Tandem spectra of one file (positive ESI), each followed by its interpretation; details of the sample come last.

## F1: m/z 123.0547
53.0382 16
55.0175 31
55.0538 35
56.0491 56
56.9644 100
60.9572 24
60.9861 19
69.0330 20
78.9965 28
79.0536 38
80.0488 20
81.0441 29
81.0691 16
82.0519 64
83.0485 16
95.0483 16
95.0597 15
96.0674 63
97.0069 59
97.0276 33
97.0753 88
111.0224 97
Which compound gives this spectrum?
Ion formula probably C6H7N2O+. A better scan would help confirm this. Much of the strong signal is not assigned to this ion. Retention time: 5.6 min.

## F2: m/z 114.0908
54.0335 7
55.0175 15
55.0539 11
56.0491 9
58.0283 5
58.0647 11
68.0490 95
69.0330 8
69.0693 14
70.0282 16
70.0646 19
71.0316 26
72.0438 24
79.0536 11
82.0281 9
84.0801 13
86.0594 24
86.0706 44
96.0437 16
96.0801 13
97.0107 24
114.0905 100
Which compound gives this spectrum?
Ion C6H12NO+, likely [M+H]+ of C6H11NO; structure open. Confidence 0.72. Retention time: 5.6 min.
Candidates for C6H11NO [M+H]+, with the chance of each: Caprolactam, OC1=NCCCCC1, p=0.33; 2-imino-4-methylpentanal, CC(C)CC(=N)C=O, p=0.05; 2-iminohexanal, CCCCC(=N)C=O, p=0.05; none of these, p=0.57
Peaks: 114.0905 = C6H12NO+ precursor; 96.0801 = C6H10N+ (loss of H2O); 86.0594 = C4H8NO+ (loss of C2H4); 84.0801 = C5H10N+ (loss of CH2O); 79.0536 = C6H7+ (loss of H2O + NH3); 72.0438 = C3H6NO+ (loss of C3H6); 70.0646 = C4H8N+ (loss of C2H4O); 70.0282 = C3H4NO+ (loss of C3H8); 69.0693 = C5H9+ (loss of CH3NO); 69.0330 = C4H5O+ (loss of C2H7N); 68.0490 = C4H6N+ (loss of C2H6O); 58.0647 = C3H8N+ (loss of C3H4O); 58.0283 = C2H4NO+ (loss of C4H8); 56.0491 = C3H6N+ (loss of C3H6O); 55.0539 = C4H7+ (loss of C2H5NO); 55.0175 = C3H3O+ (loss of C3H9N); 54.0335 = C3H4N+ (loss of C3H8O)

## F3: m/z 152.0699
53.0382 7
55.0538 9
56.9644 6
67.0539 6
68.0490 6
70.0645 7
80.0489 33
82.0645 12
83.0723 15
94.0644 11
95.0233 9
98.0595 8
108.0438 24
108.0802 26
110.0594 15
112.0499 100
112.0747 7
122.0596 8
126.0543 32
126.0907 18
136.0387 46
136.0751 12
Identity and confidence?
Ion formula probably C8H10NO2+. Confidence 0.82. Retention time: 5.6 min.
Peaks: 136.0387 = C7H6NO2+ (loss of CH4); 126.0543 = C6H8NO2+ (loss of C2H2); 122.0596 = C7H8NO+ (loss of CH2O); 110.0594 = C6H8NO+ (loss of C2H2O); 108.0802 = C7H10N+ (loss of CO2); 108.0438 = C6H6NO+ (loss of C2H4O); 98.0595 = C5H8NO+ (loss of C3H2O); 94.0644 = C6H8N+ (loss of C2H2O2); 82.0645 = C5H8N+ (loss of C3H2O2); 80.0489 = C5H6N+ (loss of C3H4O2); 70.0645 = C4H8N+ (loss of C4H2O2); 68.0490 = C4H6N+ (loss of C4H4O2); 67.0539 = C5H7+ (loss of C3H3NO2); 55.0538 = C4H7+ (loss of C4H3NO2); 53.0382 = C4H5+ (loss of C4H5NO2)

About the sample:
Organism or sample type: Homo sapiens
Mass spectrometer: Orbitrap Fusion Lumos
Material: plasma (NIST RM 8231 suite)
Extract: cold ethanol protein precipitation
Group: suite 2 material C
Method: C18 HSS T3, positive mode
Study: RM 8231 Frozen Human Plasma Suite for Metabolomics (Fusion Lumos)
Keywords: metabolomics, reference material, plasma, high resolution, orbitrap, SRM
